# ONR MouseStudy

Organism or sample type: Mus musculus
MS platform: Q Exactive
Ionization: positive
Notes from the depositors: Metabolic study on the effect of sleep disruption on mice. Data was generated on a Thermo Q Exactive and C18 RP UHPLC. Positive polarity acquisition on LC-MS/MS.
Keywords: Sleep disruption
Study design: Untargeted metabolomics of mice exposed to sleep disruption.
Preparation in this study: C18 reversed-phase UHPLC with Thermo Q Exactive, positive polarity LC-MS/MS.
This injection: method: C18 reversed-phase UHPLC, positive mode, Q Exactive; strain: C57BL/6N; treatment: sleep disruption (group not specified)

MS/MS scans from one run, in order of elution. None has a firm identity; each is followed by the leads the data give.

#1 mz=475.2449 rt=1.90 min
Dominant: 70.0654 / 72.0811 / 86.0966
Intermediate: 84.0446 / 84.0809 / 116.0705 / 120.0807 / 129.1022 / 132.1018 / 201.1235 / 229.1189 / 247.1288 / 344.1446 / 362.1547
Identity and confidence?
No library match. No confident formula. By mass alone: 120.0807 C8H10N+, 116.0705 C5H10NO2+, 86.0966 C5H12N+, 84.0809 C5H10N+, 84.0446 C4H6NO+, 72.0811 C4H10N+, 70.0654 C4H8N+. Commonly read as 86.0966 (leucine or isoleucine immonium), 70.0654 (proline immonium), though other structures fit.

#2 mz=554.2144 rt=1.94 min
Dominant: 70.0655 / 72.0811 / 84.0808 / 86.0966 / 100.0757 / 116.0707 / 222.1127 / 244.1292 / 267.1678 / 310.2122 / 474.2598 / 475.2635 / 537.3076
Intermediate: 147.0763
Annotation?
Ion formula probably C25H36N3O9S+. Another ion of the same compound would help confirm this.
Peak formulas, by exact mass: 70.0655 = C4H8N+ | 72.0811 = C4H10N+ | 84.0808 = C5H10N+ | 86.0966 = C5H12N+ | 100.0757 = C5H10NO+ | 116.0707 = C5H10NO2+ | 147.0763 = C5H11N2O3+ | 222.1127 = C12H16NO3+ | 244.1292 = C10H18N3O4+ | 310.2122 = C16H28N3O3+ | 474.2598 = C25H36N3O6+ (SO3 lost)

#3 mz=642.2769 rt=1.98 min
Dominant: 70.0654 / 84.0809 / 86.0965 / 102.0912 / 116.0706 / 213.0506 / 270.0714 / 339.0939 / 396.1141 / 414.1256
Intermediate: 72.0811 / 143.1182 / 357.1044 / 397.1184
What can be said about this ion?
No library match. No confident formula. By mass alone: 143.1182 C7H15N2O+, 116.0706 C5H10NO2+, 86.0965 C5H12N+, 84.0809 C5H10N+, 72.0811 C4H10N+, 70.0654 C4H8N+. Commonly read as 84.0809 (lysine or pipecolate immonium), 70.0654 (proline immonium), though other structures fit.

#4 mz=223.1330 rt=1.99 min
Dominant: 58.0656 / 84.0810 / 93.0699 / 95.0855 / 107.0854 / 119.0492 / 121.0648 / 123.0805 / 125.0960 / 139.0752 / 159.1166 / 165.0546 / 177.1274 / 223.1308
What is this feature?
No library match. No confident formula. Mass differences fit CH2O2 to 177.1274, CH2O2 + H2O to 159.1166. By mass alone: 159.1166 C12H15+, 123.0805 C8H11O+, 107.0854 C8H11+, 95.0855 C7H11+, 93.0699 C7H9+, 84.0810 C5H10N+, 58.0656 C3H8N+. Commonly read as 84.0810 (lysine or pipecolate immonium), though other structures fit.

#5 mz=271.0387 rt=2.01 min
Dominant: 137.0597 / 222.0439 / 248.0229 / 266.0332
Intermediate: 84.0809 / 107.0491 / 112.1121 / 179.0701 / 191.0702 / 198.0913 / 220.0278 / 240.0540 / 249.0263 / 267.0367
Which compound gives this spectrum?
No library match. No confident formula.

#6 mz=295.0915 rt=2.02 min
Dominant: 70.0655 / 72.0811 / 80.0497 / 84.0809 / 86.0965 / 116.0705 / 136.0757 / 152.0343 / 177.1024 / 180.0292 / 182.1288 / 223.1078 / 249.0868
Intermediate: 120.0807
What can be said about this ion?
C13H15N2O6+; most likely C13H14N2O6 as [M+H]+. No structure assigned. Likely class: Carboxylic acids and derivatives.
Peak formulas, by exact mass: 70.0655 = C4H8N+ | 72.0811 = C4H10N+ | 80.0497 = C5H6N+ | 84.0809 = C5H10N+ | 116.0705 = C5H10NO2+ (C8H5NO4 lost) | 120.0807 = C8H10N+ (C5H5NO6 lost) | 136.0757 = C8H10NO+ (C5H5NO5 lost) | 152.0343 = C7H6NO3+ (C6H9NO3 lost) | 177.1024 = C10H13N2O+ (C3H2O5 lost) | 180.0292 = C8H6NO4+ (C5H9NO2 lost) | 223.1078 = C11H15N2O3+ (C2O3 lost) | 249.0868 = C12H13N2O4+ (CH2O2 lost)

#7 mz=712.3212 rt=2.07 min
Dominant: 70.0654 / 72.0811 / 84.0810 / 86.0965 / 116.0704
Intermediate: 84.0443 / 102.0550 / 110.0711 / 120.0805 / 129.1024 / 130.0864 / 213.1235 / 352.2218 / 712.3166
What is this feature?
C30H51N5NaO11S+; most likely C30H51N5O11S as [M+Na]+. No structure assigned. Another ion of the same compound would help confirm this.
Peak formulas, by exact mass: 70.0654 = C4H8N+ | 72.0811 = C4H10N+ | 84.0443 = C4H6NO+ | 84.0810 = C5H10N+ | 86.0965 = C5H12N+ | 102.0550 = C4H8NO2+ | 110.0711 = C5H8N3+ | 116.0704 = C5H10NO2+ | 120.0805 = C8H10N+ | 129.1024 = C6H13N2O+ | 130.0864 = C6H12NO2+ | 213.1235 = C10H17N2O3+ | 712.3166 = C30H51N5NaO11S+ (precursor)

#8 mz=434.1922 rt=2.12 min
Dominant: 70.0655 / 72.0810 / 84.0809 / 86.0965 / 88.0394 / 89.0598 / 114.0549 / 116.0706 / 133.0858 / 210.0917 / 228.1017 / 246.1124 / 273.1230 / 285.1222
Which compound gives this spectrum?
Ion formula probably C21H28N3O7+.
Peak formulas, by exact mass: 70.0655 = C4H8N+ | 72.0810 = C4H10N+ | 84.0809 = C5H10N+ | 86.0965 = C5H12N+ | 88.0394 = C3H6NO2+ | 89.0598 = C4H9O2+ | 114.0549 = C5H8NO2+ | 116.0706 = C5H10NO2+ | 133.0858 = C6H13O3+ | 210.0917 = C14H12NO+ | 228.1017 = C14H14NO2+ | 246.1124 = C14H16NO3+ (C7H12N2O4 lost) | 273.1230 = C15H17N2O3+ (C6H11NO4 lost) | 285.1222 = C16H17N2O3+ (C5H11NO4 lost)

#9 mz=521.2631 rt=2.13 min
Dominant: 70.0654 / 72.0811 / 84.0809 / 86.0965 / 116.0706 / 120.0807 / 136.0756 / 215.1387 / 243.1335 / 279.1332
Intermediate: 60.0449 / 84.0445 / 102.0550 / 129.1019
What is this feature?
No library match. No confident formula. By mass alone: 120.0807 C8H10N+, 116.0706 C5H10NO2+, 102.0550 C4H8NO2+, 86.0965 C5H12N+, 84.0809 C5H10N+, 84.0445 C4H6NO+, 72.0811 C4H10N+, 70.0654 C4H8N+, 60.0449 C2H6NO+. Commonly read as 120.0807 (phenylalanine immonium), 86.0965 (leucine or isoleucine immonium), 84.0809 (lysine or pipecolate immonium), though other structures fit.

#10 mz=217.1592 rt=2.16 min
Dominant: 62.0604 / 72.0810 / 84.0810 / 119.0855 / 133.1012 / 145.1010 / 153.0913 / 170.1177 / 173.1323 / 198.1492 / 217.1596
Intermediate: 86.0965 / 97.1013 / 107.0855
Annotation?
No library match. No confident formula. By mass alone: 173.1323 C13H17+, 145.1010 C11H13+, 133.1012 C10H13+, 119.0855 C9H11+, 107.0855 C8H11+, 97.1013 C7H13+.

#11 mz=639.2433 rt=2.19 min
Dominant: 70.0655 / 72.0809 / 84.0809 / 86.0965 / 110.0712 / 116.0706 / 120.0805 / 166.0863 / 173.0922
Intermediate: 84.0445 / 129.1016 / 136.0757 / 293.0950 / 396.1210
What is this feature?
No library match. No confident formula. By mass alone: 136.0757 C8H10NO+, 120.0805 C8H10N+, 116.0706 C5H10NO2+, 86.0965 C5H12N+, 84.0809 C5H10N+, 84.0445 C4H6NO+, 72.0809 C4H10N+, 70.0655 C4H8N+. Commonly read as 120.0805 (phenylalanine immonium), 86.0965 (leucine or isoleucine immonium), 84.0809 (lysine or pipecolate immonium), though other structures fit.

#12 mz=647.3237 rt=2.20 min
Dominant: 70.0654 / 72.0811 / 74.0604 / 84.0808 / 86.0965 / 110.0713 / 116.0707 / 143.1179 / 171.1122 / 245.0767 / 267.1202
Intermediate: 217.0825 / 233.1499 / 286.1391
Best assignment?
C27H47N6O12+; most likely C27H46N6O12 as [M+H]+. No structure assigned.
Peak formulas, by exact mass: 70.0654 = C4H8N+ | 72.0811 = C4H10N+ | 74.0604 = C3H8NO+ | 84.0808 = C5H10N+ | 86.0965 = C5H12N+ | 110.0713 = C5H8N3+ | 116.0707 = C5H10NO2+ | 143.1179 = C7H15N2O+ | 171.1122 = C8H15N2O2+ | 267.1202 = C10H15N6O3+ | 286.1391 = C12H20N3O5+

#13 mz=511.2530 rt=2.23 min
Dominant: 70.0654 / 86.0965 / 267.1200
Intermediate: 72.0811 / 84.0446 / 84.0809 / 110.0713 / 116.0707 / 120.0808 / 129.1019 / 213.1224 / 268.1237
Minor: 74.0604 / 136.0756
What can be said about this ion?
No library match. No confident formula. By mass alone: 120.0808 C8H10N+, 116.0707 C5H10NO2+, 86.0965 C5H12N+, 84.0809 C5H10N+, 84.0446 C4H6NO+, 72.0811 C4H10N+, 70.0654 C4H8N+. Commonly read as 86.0965 (leucine or isoleucine immonium), 70.0654 (proline immonium), though other structures fit.

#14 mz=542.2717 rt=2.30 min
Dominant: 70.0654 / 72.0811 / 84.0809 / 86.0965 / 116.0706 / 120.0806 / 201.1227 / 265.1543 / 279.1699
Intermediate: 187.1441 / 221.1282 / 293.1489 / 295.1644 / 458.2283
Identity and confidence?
C25H40N3O10+; most likely C25H39N3O10 as [M+H]+. No structure assigned. Likely class: Carboxylic acids and derivatives.
Ranked candidates for C25H39N3O10 [M+H]+: CCC(C)C(NC(=O)C(NCC(=O)C(O)C(O)C(O)CO)C(C)O)C(=O)NC(Cc1ccccc1)C(=O)O (in silico): 0.17 | not listed: 0.83
Peak formulas, by exact mass: 70.0654 = C4H8N+ | 72.0811 = C4H10N+ | 84.0809 = C5H10N+ | 86.0965 = C5H12N+ | 116.0706 = C5H10NO2+ | 120.0806 = C8H10N+ | 187.1441 = C9H19N2O2+ | 201.1227 = C9H17N2O3+ | 221.1282 = C12H17N2O2+ | 265.1543 = C14H21N2O3+ | 279.1699 = C15H23N2O3+ | 293.1489 = C15H21N2O4+ | 295.1644 = C15H23N2O4+ | 458.2283 = C24H32N3O6+ (CH8O4 lost)

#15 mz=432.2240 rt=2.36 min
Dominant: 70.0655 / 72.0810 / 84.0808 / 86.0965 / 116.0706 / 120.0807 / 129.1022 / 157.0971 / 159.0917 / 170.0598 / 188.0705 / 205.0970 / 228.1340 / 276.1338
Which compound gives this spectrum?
Ion formula probably C21H30N5O5+.
Peak formulas, by exact mass: 70.0655 = C4H8N+ | 72.0810 = C4H10N+ | 84.0808 = C5H10N+ | 86.0965 = C5H12N+ | 116.0706 = C5H10NO2+ | 120.0807 = C8H10N+ | 129.1022 = C6H13N2O+ | 157.0971 = C7H13N2O2+ | 159.0917 = C10H11N2+ | 170.0598 = C11H8NO+ | 188.0705 = C11H10NO2+ | 205.0970 = C11H13N2O2+ | 228.1340 = C10H18N3O3+ | 276.1338 = C14H18N3O3+ (C7H12N2O2 lost)
